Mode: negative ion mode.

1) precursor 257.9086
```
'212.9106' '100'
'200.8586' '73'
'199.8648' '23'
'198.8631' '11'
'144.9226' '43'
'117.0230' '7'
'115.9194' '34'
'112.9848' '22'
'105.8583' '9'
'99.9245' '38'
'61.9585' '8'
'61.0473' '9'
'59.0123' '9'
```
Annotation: Likely inorganic or metal-containing ion. Estimated probability 0.80. It comes off at 186 s. CE 21.5.

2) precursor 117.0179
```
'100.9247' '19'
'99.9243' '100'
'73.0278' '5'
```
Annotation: Likely inorganic or metal-containing ion. Estimated probability 0.80. The spectrum may be mixed. It comes off at 188 s. CE 21.5.

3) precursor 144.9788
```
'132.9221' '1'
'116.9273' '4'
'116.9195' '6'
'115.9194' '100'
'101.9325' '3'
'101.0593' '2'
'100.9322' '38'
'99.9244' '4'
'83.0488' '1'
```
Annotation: Likely inorganic or metal-containing ion. Estimated probability 0.80. The spectrum may be mixed. It comes off at 188 s. CE 21.5.

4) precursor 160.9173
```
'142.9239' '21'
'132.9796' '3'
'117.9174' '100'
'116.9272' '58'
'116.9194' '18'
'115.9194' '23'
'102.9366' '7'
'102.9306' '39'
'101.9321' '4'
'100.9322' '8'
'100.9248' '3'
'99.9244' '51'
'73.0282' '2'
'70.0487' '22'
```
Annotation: Likely inorganic or metal-containing ion. Estimated probability 0.80. The spectrum may be mixed. It comes off at 187 s. CE 21.5.

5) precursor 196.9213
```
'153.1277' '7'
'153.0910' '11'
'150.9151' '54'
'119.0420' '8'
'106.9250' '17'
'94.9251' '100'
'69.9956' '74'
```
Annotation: Likely inorganic or metal-containing ion. Estimated probability 0.80. It comes off at 186 s. CE 21.5.

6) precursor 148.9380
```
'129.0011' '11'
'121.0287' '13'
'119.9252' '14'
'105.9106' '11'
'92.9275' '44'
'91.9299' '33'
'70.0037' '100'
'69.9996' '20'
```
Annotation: Likely inorganic or metal-containing ion. A better scan would help confirm this. Estimated probability 0.78. The spectrum may be mixed. It comes off at 188 s. CE 21.5.

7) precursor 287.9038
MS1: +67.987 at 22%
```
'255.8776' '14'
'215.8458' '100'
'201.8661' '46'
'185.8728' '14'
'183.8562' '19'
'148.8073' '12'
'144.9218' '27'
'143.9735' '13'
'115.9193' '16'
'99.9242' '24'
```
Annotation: Likely inorganic or metal-containing ion. Estimated probability 0.80. It comes off at 187 s. CE 21.5.

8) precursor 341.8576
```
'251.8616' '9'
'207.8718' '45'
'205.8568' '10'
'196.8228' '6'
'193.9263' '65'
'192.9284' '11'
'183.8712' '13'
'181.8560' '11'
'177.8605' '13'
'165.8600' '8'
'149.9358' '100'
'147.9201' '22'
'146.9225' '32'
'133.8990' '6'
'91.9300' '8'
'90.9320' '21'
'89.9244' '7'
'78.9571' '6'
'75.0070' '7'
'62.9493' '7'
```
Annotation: Likely inorganic or metal-containing ion. Estimated probability 0.80. It comes off at 186 s. CE 21.5.

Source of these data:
Organism: Solanum lycopersicum
Instrument: Thermo Q Exactive Plus Orbitrap
Study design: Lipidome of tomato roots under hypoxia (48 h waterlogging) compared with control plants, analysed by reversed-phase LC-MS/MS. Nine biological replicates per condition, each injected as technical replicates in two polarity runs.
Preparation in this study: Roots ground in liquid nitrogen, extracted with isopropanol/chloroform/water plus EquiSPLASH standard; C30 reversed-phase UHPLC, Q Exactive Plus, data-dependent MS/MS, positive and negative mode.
This injection: method: C30 reversed phase, negative mode; treatment: control (no waterlogging); strain: Moneymaker; material: roots; extract: isopropanol/chloroform/methanol lipid extraction
Title: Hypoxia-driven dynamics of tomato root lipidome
